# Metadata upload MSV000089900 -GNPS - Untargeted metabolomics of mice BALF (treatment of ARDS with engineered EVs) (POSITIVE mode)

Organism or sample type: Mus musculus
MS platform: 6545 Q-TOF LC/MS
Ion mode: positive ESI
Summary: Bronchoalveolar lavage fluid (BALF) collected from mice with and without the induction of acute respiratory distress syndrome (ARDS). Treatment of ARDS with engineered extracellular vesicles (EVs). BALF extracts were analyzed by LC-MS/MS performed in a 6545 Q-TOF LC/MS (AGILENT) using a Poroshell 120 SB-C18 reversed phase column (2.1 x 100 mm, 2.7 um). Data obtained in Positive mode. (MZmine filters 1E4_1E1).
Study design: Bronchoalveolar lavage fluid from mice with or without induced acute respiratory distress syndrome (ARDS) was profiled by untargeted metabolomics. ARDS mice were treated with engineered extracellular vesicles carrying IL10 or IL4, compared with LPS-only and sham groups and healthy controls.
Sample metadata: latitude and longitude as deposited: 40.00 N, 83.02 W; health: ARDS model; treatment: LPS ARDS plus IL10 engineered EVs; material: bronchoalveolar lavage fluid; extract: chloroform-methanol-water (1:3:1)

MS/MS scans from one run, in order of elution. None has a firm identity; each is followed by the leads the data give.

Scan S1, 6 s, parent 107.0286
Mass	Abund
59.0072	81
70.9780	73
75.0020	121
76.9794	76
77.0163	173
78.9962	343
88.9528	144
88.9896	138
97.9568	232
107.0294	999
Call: Mass differences fit C2H4 to 78.9962, CH4O to 75.0020.

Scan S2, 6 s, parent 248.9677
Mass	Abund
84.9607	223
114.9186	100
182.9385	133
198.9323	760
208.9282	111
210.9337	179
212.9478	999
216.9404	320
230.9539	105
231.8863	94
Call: Reads as inorganic or metal-containing ion. Confidence 0.80.

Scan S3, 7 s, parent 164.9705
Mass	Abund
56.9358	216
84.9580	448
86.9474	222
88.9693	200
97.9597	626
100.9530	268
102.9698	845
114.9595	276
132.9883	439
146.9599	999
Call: Reads as inorganic or metal-containing ion. A better scan would help confirm this. Confidence 0.78.

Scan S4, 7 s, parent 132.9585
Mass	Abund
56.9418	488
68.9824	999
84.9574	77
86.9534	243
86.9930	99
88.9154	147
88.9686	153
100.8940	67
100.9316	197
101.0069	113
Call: Reads as inorganic or metal-containing ion. Confidence 0.80.

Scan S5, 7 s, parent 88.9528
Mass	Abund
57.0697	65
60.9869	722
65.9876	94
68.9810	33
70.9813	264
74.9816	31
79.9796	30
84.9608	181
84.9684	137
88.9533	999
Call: Reads as inorganic or metal-containing ion. Confidence 0.80.

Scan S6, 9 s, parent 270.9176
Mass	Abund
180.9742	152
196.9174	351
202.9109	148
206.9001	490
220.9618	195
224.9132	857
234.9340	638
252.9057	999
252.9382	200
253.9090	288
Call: Reads as inorganic or metal-containing ion. Confidence 0.80.

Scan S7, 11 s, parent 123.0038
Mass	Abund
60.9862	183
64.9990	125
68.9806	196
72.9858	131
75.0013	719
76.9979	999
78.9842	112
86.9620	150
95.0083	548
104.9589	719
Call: Mass differences fit CO to 95.0083, CH2O2 to 76.9979, CH4S to 75.0013.

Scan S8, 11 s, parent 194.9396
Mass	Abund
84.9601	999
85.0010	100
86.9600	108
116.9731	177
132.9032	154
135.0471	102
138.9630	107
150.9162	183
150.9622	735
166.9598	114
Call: Reads as inorganic or metal-containing ion. Confidence 0.80.

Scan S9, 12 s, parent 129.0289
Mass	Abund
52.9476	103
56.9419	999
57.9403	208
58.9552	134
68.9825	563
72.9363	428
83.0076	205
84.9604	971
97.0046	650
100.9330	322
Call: Reads as inorganic or metal-containing ion. A better scan would help confirm this. Confidence 0.76.

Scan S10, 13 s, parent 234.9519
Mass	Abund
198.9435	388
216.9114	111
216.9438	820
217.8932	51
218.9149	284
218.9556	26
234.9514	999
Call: Reads as inorganic or metal-containing ion. Confidence 0.80.

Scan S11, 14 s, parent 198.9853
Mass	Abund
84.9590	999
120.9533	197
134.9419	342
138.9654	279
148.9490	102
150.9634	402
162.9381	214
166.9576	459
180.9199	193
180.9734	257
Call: Reads as inorganic or metal-containing ion. Confidence 0.80.

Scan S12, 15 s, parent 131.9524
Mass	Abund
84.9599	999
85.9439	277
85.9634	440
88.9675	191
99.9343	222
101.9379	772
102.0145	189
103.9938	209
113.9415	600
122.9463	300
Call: Reads as inorganic or metal-containing ion. Confidence 0.80.

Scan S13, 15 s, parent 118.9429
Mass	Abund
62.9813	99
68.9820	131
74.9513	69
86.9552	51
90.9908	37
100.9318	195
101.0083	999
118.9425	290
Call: Reads as inorganic or metal-containing ion. Confidence 0.80.

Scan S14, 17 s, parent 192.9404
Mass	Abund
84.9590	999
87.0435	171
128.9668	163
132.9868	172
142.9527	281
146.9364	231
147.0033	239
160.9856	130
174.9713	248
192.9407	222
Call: Reads as inorganic or metal-containing ion. A better scan would help confirm this. Confidence 0.78.

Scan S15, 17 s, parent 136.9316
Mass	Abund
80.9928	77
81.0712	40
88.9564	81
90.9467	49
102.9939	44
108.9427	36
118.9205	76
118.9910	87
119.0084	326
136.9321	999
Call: Reads as inorganic or metal-containing ion. A better scan would help confirm this. Confidence 0.76.
